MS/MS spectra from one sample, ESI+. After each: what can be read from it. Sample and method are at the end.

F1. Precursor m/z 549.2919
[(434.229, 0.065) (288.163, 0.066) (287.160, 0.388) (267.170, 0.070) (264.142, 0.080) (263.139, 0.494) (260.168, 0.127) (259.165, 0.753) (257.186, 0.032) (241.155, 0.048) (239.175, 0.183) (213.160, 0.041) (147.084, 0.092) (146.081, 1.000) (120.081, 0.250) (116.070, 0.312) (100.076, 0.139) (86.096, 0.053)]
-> Fragments: 259.165 C12H23N2O4+, 146.081 C6H12NO3+. Best ion formula, uncertain: C27H41N4O8+. Elutes at 3.6 min.

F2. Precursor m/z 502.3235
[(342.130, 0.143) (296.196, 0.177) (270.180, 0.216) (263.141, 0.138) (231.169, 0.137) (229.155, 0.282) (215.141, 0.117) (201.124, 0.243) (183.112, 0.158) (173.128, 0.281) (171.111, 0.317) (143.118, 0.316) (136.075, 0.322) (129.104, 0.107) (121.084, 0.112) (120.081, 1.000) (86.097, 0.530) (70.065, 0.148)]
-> Small ions: 120.081 C8H10N+, 86.097 C5H12N+, 70.065 C4H8N+. Commonly read as 120.081 (phenylalanine immonium), 86.097 (leucine or isoleucine immonium), though other structures fit. Elutes at 3.7 min.

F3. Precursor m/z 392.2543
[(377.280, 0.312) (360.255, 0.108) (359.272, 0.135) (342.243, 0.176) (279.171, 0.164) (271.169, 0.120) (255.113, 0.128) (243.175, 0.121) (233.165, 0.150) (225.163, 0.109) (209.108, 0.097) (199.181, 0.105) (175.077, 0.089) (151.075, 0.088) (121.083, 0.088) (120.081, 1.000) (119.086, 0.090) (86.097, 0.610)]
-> Likely formula C21H33N3O4 ([M+H]+, ion C21H34N3O4+). Elutes at 3.8 min.
Structure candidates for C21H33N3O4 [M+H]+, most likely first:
  Leu-Phe-Leu, CC(C)CC(N)C(=O)NC(Cc1ccccc1)C(=O)NC(CC(C)C)C(=O)O (10%)
  Leu-Leu-Phe, CC(C)CC(N)C(=O)NC(CC(C)C)C(=O)NC(Cc1ccccc1)C(=O)O (5%)
  not listed (85%)

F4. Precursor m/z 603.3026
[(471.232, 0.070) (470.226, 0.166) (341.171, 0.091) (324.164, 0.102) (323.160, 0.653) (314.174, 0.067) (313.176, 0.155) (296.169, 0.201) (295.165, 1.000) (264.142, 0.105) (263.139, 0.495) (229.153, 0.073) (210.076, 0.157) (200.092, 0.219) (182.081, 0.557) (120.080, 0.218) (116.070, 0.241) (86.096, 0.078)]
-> Assigned ions: 323.160 C16H23N2O5+, 295.165 C15H23N2O4+. Likely formula C30H42N4O9 ([M+H]+, ion C30H43N4O9+). Likely class: Carboxylic acids and derivatives. Elutes at 4.0 min.

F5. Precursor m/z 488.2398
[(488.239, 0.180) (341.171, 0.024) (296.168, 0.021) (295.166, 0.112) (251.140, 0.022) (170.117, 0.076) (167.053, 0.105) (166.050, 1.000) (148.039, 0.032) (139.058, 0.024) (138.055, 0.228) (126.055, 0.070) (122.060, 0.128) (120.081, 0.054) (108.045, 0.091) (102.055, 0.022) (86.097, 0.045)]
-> Small ions: 126.055 C6H8NO2+, 120.081 C8H10N+, 108.045 C6H6NO+. Elutes at 3.6 min.

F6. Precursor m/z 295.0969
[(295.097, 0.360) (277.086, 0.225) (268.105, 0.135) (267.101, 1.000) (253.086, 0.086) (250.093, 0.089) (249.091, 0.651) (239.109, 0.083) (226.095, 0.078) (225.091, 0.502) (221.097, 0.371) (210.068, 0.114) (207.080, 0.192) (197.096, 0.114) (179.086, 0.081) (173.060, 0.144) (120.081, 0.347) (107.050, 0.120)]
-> Neutral losses: H2O to 277.086, CO to 267.101, CH2O2 to 249.091, C2H2O3 to 221.097. Small ions: 120.081 C8H10N+, 107.050 C7H7O+. Commonly read as 120.081 (phenylalanine immonium), though other structures fit. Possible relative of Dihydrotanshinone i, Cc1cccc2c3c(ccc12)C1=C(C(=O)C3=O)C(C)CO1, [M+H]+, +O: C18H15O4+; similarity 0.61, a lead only. Elutes at 3.8 min.

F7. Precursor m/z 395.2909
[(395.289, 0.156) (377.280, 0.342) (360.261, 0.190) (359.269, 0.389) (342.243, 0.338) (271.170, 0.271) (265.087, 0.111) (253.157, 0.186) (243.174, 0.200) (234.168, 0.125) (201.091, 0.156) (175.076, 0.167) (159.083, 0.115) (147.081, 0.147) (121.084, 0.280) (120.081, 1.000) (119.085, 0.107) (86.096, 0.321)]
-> Neutral losses: H2O to 377.280, 2 H2O to 359.269. Main product ions: 377.280 C22H37N2O3+, 359.269 C22H35N2O2+, 342.243 C22H32NO2+, 120.081 C8H10N+. Likely formula C22H38N2O4 ([M+H]+, ion C22H39N2O4+). Elutes at 3.9 min.
Structure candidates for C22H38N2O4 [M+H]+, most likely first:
  CCCCCC(O)C=CC1C(O)CC(=O)C1CC=CCC(=O)NCCCCN (in silico) (10%)
  not listed (90%)

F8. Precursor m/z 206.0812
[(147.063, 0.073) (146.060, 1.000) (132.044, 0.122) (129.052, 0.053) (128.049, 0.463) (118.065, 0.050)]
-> Neutral losses: C2H4O2 to 146.060. [M+H]+ of C11H11NO3; best candidate, uncertain: Methyl oxindole-3-acetate, COC(=O)CC1C(=O)Nc2ccccc21. Likely class: Indoles and derivatives. Elutes at 3.6 min.
Structure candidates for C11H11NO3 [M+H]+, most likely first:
  Methyl oxindole-3-acetate, COC(=O)CC1C(=O)Nc2ccccc21 (70%)
  2-(4-oxo-2,3-dihydro-1H-quinolin-2-yl)acetic acid, O=C(O)CC1CC(=O)c2ccccc2N1 (4%)
  not listed (26%)

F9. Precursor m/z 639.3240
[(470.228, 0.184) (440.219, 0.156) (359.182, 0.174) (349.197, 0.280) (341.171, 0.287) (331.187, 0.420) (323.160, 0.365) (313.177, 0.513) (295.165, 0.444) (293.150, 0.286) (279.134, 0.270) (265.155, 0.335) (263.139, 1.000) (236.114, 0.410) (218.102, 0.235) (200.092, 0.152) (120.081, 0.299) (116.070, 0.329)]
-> Best ion formula, uncertain: C30H47N4O11+. Elutes at 3.5 min.
Structure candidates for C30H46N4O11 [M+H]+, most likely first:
  CC(C)CC(NC(=O)C(NCC(=O)C(O)C(O)C(O)CO)C(C)O)C(=O)NC(Cc1ccccc1)C(=O)N1CCCC1C(=O)O (in silico) (14%)
  not listed (86%)

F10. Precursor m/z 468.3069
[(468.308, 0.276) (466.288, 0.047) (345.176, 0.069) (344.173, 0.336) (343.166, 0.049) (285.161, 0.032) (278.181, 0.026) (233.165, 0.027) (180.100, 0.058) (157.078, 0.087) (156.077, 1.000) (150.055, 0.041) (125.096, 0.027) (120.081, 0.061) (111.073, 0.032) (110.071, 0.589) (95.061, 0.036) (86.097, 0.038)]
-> Likely formula C24H41N3O6 ([M+H]+, ion C24H42N3O6+). This scan alone may not settle the call. Elutes at 4.0 min.

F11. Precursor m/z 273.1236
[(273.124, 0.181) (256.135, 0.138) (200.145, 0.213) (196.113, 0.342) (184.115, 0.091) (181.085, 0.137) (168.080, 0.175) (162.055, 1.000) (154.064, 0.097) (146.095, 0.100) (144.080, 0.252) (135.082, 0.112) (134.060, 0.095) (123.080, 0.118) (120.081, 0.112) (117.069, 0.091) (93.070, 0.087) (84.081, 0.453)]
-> Neutral losses: C5H7NO3 to 144.080. Best ion formula, uncertain: C15H17N2O3+. Elutes at 3.5 min.

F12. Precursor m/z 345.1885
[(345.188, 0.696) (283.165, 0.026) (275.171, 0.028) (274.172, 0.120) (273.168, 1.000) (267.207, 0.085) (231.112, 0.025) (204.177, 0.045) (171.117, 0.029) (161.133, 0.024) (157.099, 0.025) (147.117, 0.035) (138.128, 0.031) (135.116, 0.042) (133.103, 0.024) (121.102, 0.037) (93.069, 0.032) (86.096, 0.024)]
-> Likely formula C15H30O7 ([M+Na]+, ion C15H30NaO7+). This scan alone may not settle the call. Elutes at 4.0 min.
Structure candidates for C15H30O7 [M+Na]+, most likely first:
  CCCCOCCOCCOCCOCCOCCC(=O)O (33%)
  not listed (67%)

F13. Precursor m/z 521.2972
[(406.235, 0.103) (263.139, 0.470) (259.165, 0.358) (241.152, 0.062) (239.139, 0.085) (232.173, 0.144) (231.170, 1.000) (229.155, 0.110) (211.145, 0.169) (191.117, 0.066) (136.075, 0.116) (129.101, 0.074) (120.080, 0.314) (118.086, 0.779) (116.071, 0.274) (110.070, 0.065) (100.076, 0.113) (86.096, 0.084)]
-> Best ion formula, uncertain: C26H41N4O7+. Elutes at 3.6 min.

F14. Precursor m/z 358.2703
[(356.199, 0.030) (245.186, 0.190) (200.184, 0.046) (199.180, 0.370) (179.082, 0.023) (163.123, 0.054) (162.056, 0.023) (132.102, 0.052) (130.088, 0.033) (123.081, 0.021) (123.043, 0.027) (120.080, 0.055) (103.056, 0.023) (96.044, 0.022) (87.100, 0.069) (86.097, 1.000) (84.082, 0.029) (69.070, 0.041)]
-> Likely formula C18H35N3O4 ([M+H]+, ion C18H36N3O4+). Elutes at 3.6 min.
Structure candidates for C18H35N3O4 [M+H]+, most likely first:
  Leu-leu-leu, CC(C)CC(N)C(=O)NC(CC(C)C)C(=O)NC(CC(C)C)C(=O)O (15%)
  Ile-Ile-Ile, CCC(C)C(N)C(=O)NC(C(=O)NC(C(=O)O)C(C)CC)C(C)CC (4%)
  not listed (81%)

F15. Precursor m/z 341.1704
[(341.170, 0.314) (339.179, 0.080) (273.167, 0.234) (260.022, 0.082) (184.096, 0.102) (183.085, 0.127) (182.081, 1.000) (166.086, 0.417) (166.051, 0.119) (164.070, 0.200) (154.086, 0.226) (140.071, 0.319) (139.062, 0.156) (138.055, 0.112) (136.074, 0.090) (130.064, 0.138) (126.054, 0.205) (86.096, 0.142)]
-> Composition C16H25N2O6+; not identified further. Likely class: Carboxylic acids and derivatives. This scan alone may not settle the call. Elutes at 4.0 min.

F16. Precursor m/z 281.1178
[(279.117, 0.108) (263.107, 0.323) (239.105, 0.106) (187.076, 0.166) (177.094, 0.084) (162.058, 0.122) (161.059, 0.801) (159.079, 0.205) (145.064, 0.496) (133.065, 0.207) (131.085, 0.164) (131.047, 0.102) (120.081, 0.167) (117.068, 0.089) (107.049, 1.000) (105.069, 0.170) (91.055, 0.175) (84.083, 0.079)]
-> Neutral losses: H2O to 263.107. Small ions: 131.085 C10H11+, 120.081 C8H10N+, 105.069 C8H9+, 91.055 C7H7+. Commonly read as 120.081 (phenylalanine immonium), 91.055 (benzyl or tropylium), though other structures fit. Elutes at 3.7 min.

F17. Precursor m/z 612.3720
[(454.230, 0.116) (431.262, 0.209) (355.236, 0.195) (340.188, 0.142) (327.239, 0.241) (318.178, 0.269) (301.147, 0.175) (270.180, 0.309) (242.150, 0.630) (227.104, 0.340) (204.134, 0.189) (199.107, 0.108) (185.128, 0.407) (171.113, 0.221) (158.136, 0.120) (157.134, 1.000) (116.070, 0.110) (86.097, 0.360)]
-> Small ions: 157.134 C8H17N2O+, 116.070 C5H10NO2+, 86.097 C5H12N+. Commonly read as 86.097 (leucine or isoleucine immonium), though other structures fit. Elutes at 4.0 min.

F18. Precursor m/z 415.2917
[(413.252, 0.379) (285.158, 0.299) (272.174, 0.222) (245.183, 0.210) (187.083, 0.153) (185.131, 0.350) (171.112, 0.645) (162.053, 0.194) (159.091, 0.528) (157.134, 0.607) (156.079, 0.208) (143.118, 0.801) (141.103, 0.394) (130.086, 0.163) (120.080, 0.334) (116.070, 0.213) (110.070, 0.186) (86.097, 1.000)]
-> Small ions: 159.091 C10H11N2+, 157.134 C8H17N2O+, 141.103 C7H13N2O+, 120.080 C8H10N+, 116.070 C5H10NO2+, 86.097 C5H12N+. Commonly read as 159.091 (tryptophan immonium), 120.080 (phenylalanine immonium), 86.097 (leucine or isoleucine immonium), though other structures fit. Elutes at 3.5 min.

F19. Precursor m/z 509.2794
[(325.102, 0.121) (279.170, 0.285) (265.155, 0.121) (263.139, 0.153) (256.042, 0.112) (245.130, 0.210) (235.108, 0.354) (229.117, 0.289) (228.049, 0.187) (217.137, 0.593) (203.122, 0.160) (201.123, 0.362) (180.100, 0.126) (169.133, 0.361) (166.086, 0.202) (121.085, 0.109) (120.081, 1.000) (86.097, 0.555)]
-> Small ions: 120.081 C8H10N+, 86.097 C5H12N+. Commonly read as 120.081 (phenylalanine immonium), 86.097 (leucine or isoleucine immonium), though other structures fit. Elutes at 3.9 min.

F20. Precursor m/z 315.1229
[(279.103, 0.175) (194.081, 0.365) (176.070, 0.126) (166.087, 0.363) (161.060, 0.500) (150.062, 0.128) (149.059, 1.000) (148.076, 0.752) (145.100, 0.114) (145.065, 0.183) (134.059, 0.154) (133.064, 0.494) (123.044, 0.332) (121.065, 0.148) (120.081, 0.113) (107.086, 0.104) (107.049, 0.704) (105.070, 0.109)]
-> Small ions: 145.100 C11H13+, 121.065 C8H9O+, 120.081 C8H10N+, 107.086 C8H11+, 107.049 C7H7O+, 105.070 C8H9+. Elutes at 4.0 min.

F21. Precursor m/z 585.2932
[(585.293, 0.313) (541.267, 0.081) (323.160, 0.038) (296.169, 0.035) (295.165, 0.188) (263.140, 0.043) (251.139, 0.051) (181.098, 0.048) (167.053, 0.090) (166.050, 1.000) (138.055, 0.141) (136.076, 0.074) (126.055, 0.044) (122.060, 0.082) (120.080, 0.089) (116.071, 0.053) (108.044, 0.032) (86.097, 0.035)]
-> Small ions: 138.055 C7H8NO2+, 120.080 C8H10N+, 116.071 C5H10NO2+. Elutes at 3.8 min.

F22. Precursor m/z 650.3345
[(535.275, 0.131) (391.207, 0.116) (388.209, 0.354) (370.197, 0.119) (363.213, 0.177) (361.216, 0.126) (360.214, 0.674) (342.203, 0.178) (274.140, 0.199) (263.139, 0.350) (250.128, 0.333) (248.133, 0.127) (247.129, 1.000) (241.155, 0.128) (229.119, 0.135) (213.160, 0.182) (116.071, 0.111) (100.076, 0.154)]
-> Likely formula C31H47N5O10 ([M+H]+, ion C31H48N5O10+). This scan alone may not settle the call. Elutes at 3.7 min.

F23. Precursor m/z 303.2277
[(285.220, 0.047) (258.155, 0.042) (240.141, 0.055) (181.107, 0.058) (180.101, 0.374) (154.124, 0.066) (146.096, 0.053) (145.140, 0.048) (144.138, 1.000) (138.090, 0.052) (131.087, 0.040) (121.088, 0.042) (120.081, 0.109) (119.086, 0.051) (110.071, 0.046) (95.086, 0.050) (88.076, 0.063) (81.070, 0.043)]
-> Likely formula C15H30N2O4 ([M+H]+, ion C15H31N2O4+). Likely class: Carboxylic acids and derivatives. This scan alone may not settle the call. Elutes at 3.7 min.

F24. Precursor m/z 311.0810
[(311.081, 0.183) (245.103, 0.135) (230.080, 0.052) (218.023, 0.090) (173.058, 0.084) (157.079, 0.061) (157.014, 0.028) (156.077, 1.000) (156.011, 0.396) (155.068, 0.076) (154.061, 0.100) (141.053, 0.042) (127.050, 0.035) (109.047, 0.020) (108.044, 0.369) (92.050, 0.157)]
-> Fragments: 156.077 C6H10N3O2+, 156.011 C6H6NO2S+. Likely Sulfadimethoxine, COc1cc(NS(=O)(=O)c2ccc(N)cc2)nc(OC)n1 (C12H14N4O4S, [M+H]+). Likely class: Benzene and substituted derivatives. Elutes at 4.0 min.
Structure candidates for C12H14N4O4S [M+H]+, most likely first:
  Sulfadimethoxine, COc1cc(NS(=O)(=O)c2ccc(N)cc2)nc(OC)n1 (79%)
  sulphamoprine, COc1cc(OC)nc(NS(=O)(=O)c2ccc(N)cc2)n1 (9%)
  Sulfadoxine, COc1ncnc(NS(=O)(=O)c2ccc(N)cc2)c1OC (5%)
  not listed (7%)

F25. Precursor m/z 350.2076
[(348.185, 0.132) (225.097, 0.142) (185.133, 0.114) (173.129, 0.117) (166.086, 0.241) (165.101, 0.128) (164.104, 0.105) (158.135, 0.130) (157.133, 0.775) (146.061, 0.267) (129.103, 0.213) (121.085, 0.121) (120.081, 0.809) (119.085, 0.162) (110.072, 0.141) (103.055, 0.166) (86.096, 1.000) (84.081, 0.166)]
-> [M+H]+ of C18H27N3O4; a weak lead is Ala-Leu-Phe, CC(C)CC(NC(=O)C(C)N)C(=O)NC(Cc1ccccc1)C(=O)O or something close to it. Elutes at 3.5 min.
Structure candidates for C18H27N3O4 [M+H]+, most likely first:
  Leu-Ala-Phe, CC(C)CC(N)C(=O)NC(C)C(=O)NC(Cc1ccccc1)C(=O)O (10%)
  Ala-Leu-Phe, CC(C)CC(NC(=O)C(C)N)C(=O)NC(Cc1ccccc1)C(=O)O (9%)
  Ala-Ile-Phe, CCC(C)C(NC(=O)C(C)N)C(=O)NC(Cc1ccccc1)C(=O)O (6%)
  Ala-Phe-Leu, CC(C)CC(NC(=O)C(Cc1ccccc1)NC(=O)C(C)N)C(=O)O (4%)
  not listed (71%)

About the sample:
Organism or sample type: Mus musculus
Mass spectrometer: maXis
Preparation in this study: Fecal samples extracted with methanol; C18 reversed-phase UHPLC, Bruker maXis Impact, positive polarity LC-MS/MS.
Material: feces
Extract: methanol
Method: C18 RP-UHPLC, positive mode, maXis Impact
Dataset: SEED Mouse Fecal
Tags: mouse, fecal, SEED
